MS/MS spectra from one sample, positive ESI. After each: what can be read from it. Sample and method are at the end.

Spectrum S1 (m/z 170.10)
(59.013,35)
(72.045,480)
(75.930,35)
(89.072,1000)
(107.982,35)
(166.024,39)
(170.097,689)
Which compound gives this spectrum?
Low-mass fragments fit 89.072 C3H9N2O+. No confident formula. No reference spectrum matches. Retention 19.1 min.

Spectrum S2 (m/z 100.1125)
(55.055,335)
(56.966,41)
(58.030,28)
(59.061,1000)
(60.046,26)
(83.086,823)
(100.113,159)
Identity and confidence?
Low-mass fragments fit 83.086 C6H11+, 55.055 C4H7+. No confident formula. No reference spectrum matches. Retention 19.1 min.

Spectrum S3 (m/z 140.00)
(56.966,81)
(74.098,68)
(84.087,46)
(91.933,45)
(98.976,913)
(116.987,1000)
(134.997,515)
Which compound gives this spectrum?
Reads as inorganic or metal-containing ion. Retention 19.1 min.

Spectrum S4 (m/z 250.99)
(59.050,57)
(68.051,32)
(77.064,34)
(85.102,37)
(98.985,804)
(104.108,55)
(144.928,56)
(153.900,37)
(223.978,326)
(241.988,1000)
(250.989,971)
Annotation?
Reads as inorganic or metal-containing ion. Retention 19.2 min.

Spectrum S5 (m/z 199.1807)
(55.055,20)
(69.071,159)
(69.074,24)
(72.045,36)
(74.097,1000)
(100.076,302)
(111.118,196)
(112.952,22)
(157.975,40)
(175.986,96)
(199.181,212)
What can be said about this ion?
Low-mass fragments fit 111.118 C8H15+, 100.076 C5H10NO+, 74.097 C4H12N+, 69.071 C5H9+. No confident formula. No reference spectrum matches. Retention 19.2 min.

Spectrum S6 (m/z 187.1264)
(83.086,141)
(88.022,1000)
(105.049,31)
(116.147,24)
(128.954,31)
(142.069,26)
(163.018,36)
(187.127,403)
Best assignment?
Low-mass fragments fit 83.086 C6H11+. No confident formula. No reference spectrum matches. Retention 19.2 min.

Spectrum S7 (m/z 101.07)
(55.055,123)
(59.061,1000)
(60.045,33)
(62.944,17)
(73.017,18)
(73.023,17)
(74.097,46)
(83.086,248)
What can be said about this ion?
Low-mass fragments fit 59.061 C2H7N2+, 55.055 C4H7+. No confident formula. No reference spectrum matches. Retention 19.3 min.

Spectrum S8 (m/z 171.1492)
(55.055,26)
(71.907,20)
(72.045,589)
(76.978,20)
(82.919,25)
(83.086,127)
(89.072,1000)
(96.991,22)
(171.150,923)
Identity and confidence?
Low-mass fragments fit 89.072 C3H9N2O+, 83.086 C6H11+, 72.045 C3H6NO+. No confident formula. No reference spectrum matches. Retention 19.4 min.

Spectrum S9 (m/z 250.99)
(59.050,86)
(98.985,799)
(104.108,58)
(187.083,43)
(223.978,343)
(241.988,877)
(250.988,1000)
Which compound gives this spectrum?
Reads as inorganic or metal-containing ion. Retention 19.4 min.

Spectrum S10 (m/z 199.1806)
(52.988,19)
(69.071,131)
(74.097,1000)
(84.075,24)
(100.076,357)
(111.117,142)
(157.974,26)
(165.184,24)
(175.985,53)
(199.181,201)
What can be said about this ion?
Low-mass fragments fit 111.117 C8H15+, 100.076 C5H10NO+, 74.097 C4H12N+, 69.071 C5H9+. No confident formula. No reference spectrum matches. Retention 19.4 min.

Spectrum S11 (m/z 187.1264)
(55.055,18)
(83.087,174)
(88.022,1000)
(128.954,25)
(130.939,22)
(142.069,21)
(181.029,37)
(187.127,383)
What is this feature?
Low-mass fragments fit 83.087 C6H11+. No confident formula. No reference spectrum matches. Retention 19.4 min.

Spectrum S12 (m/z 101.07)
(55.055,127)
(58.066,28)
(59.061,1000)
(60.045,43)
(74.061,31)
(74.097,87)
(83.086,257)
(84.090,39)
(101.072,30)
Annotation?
Low-mass fragments fit 59.061 C2H7N2+. No confident formula. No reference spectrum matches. Retention 19.4 min.

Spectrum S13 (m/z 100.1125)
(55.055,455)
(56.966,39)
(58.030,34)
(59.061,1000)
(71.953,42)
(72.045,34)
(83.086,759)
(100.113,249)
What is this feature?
Low-mass fragments fit 83.086 C6H11+, 55.055 C4H7+. No confident formula. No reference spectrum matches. Retention 19.5 min.

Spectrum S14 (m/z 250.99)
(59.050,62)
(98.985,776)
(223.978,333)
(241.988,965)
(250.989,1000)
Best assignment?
Reads as inorganic or metal-containing ion. Retention 19.6 min.

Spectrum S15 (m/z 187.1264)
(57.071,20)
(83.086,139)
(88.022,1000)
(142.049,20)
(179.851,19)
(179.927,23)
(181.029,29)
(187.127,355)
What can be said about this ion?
Low-mass fragments fit 83.086 C6H11+. No confident formula. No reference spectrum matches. Retention 19.6 min.

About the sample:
Sample origin: Sphingomonas_sp
Acquired on: Q Exactive
Preparation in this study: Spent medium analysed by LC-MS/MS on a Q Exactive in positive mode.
Sample: material: spent medium; method: Q Exactive, positive mode, LC-MS/MS; strain: URHD0057; treatment: bacterial isolate incubation in plant exudates
Data set: Avena isolates exudates uptake
Tags: Avena, isolates, exudates, uptake
